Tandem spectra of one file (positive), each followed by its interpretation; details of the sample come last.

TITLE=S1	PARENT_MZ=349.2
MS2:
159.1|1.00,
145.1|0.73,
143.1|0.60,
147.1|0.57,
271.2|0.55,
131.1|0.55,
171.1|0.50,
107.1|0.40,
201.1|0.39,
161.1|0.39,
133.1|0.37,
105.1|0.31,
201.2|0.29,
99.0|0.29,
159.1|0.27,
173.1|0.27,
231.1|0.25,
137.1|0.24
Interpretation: Best ion formula, uncertain: C20H29O5+. Elutes at 191 s.

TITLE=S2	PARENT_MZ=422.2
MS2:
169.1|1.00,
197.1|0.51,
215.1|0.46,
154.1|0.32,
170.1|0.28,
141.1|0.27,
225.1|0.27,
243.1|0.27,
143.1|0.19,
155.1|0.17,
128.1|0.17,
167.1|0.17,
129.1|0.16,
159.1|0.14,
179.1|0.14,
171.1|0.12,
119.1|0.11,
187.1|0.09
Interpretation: [M+NH4]+ of C22H28O7; best candidate, uncertain: C=C1C(=O)OC2C=C(COC(C)=O)CCC=C(C=O)CC(OC(=O)C(C)CC)C12. Elutes at 202 s.
Chance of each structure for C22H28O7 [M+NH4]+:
C=C1C(=O)OC2C=C(COC(C)=O)CCC=C(C=O)CC(OC(=O)C(C)CC)C12 (0.63)
C=C1C(=O)OC2C=C(COC(C)=O)CCC=C(C=O)CC(OC(=O)CC(C)C)C12 (0.09)
C=C1C(=O)OC2C=C(C)CCC=C(C=O)C(OC(C)=O)C(OC(=O)C(C)CC)C12 (0.07)
not listed (0.21)

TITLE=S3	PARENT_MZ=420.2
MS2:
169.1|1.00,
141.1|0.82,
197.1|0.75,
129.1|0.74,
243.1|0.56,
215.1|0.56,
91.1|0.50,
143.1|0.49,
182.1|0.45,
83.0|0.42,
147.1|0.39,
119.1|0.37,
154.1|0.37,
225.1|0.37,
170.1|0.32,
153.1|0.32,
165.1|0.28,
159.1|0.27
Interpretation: Composition C22H30NO7+; not identified further. Elutes at 204 s.

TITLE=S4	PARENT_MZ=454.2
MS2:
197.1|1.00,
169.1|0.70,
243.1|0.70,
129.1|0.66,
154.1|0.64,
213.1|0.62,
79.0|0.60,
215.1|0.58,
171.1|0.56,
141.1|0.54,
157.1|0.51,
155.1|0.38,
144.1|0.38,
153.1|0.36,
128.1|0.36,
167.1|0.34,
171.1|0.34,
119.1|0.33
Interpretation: Best ion formula, uncertain: C23H36NO8+. Elutes at 206 s.

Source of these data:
Mass spectrometer: Maxis II HD Bruker q-TOF
Sample metadata: run type: standard
Study: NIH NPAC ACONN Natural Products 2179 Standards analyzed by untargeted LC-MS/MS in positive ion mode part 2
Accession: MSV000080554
